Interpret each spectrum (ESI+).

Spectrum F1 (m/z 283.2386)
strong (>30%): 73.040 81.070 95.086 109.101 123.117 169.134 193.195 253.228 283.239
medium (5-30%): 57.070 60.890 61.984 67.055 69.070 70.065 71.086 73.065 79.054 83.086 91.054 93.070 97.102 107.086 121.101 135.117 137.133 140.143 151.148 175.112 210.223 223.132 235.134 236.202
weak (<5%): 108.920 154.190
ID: Neutral losses: CH2O to 253.228. Assigned ions: 193.195 C14H25+, 109.101 C8H13+, 95.086 C7H11+, 81.070 C6H9+. Likely formula C16H30N2O2 ([M+H]+, ion C16H31N2O2+). Observed at 29.6 min.

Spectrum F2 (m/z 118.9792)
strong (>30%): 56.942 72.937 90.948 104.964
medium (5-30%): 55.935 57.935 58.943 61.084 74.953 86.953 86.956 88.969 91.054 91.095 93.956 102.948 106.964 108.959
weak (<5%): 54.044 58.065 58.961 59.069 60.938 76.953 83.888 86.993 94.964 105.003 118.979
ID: Reads as inorganic or metal-containing ion. Observed at 29.6 min.

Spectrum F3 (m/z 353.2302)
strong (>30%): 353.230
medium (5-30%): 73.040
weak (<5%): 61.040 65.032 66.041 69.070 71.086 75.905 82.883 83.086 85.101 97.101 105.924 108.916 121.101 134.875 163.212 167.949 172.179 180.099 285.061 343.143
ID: Unassigned. Observed at 29.6 min.

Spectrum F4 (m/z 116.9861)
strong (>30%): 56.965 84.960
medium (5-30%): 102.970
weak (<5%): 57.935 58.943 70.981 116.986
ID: Reads as inorganic or metal-containing ion. Observed at 29.7 min.

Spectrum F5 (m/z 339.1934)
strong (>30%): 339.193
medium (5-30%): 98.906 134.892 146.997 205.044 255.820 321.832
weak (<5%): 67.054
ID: Tentative composition C20H28NaO3+. A better scan would help confirm this. Observed at 29.8 min.

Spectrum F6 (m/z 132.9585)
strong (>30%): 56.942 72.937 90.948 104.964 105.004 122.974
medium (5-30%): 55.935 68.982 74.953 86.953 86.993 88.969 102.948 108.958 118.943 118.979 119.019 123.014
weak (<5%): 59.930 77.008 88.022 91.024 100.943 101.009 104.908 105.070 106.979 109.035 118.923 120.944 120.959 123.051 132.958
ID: Reads as inorganic or metal-containing ion. Observed at 29.8 min.

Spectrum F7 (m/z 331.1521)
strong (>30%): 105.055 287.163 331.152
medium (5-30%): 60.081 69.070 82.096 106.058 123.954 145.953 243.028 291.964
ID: Neutral losses: CO2 to 287.163. Tentative composition C17H24NaO5+. A better scan would help confirm this. Observed at 29.8 min.

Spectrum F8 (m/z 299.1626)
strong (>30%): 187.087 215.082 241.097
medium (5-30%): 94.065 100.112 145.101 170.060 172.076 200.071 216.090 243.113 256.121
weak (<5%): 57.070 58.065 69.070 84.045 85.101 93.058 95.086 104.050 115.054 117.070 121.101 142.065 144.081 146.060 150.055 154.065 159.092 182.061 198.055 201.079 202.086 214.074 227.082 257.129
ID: Composition C17H24NaO3+; not identified further. This ion alone may not settle the call. Observed at 29.8 min.

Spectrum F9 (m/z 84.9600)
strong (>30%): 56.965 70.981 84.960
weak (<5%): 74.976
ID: Likely calcium adduct ion: CaCHO2+. Observed at 29.8 min.

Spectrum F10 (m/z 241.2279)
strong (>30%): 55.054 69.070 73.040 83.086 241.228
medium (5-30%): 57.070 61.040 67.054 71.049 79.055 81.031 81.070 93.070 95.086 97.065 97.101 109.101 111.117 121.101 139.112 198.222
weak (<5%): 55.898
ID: Neutral losses: HNCO to 198.222. Fragment formulas: 73.040 C2H5N2O+, 69.070 C5H9+. Tentative composition C14H29N2O+. Observed at 29.9 min.

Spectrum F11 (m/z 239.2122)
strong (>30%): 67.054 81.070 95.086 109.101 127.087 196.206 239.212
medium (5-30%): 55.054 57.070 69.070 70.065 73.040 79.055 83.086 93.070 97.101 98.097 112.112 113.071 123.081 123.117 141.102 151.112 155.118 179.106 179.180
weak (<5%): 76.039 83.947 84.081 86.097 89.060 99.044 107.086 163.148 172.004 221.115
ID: Neutral losses: HNCO to 196.206. Tentative composition C14H27N2O+. The call may need more than this one scan. Observed at 29.9 min.

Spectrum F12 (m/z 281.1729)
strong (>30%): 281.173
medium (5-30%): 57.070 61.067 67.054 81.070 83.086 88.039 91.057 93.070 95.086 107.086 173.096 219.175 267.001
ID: Tentative composition C14H26NaO4+. A better scan would help confirm this. Observed at 29.9 min.

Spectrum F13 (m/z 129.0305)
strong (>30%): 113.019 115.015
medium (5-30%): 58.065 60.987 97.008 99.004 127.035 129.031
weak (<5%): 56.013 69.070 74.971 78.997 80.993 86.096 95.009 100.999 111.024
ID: Likely magnesium adduct ion: MgC6H5N2+. Observed at 29.9 min.

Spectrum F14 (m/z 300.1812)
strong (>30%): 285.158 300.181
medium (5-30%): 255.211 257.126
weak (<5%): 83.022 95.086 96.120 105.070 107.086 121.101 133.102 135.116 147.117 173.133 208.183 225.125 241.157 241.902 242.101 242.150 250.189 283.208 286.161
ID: Candidate ion formulas, none certain: C15H26NO5+ (59% of fragment height). Observed at 30.0 min.

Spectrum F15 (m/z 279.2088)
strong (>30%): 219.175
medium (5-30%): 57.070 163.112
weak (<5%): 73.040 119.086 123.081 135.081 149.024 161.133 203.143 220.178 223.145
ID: Assigned ions: 219.175 C15H23O+, 163.112 C11H15O+, 57.070 C4H9+. Likely formula C16H26N2O2 ([M+H]+, ion C16H27N2O2+). Observed at 30.0 min.
Ranked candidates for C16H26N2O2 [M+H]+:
  14% CN(Cc1cc(C(C)(C)C)c(O)c(C(C)(C)C)c1)N=O (in silico)
  11% (3,5-ditert-butyl-4-hydroxyphenyl)methylurea, CC(C)(C)c1cc(CNC(N)=O)cc(C(C)(C)C)c1O
  75% none of these

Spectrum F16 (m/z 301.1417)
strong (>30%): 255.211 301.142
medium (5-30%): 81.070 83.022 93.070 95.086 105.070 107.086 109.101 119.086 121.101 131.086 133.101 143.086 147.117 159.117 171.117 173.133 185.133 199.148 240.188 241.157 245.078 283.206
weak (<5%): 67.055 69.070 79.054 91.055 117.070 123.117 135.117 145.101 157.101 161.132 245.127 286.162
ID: Neutral losses: C4H8 to 245.078. Peaks explained: 147.117 C11H15+, 133.101 C10H13+, 121.101 C9H13+, 109.101 C8H13+. Likely formula C16H22O4 ([M+Na]+, ion C16H22NaO4+). Observed at 30.0 min.

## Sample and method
Organism or sample type: Mus musculus
Mass spectrometer: Orbitrap ID-X
Study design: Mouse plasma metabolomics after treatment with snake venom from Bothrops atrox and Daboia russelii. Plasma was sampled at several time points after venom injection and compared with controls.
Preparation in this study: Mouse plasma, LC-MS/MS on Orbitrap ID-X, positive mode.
Method: positive mode, Orbitrap ID-X
Treatment: untreated control
Material: plasma
Data set: Snake Metabolomics bothrops Daboia
Tags: Snake Metabolomics
Repository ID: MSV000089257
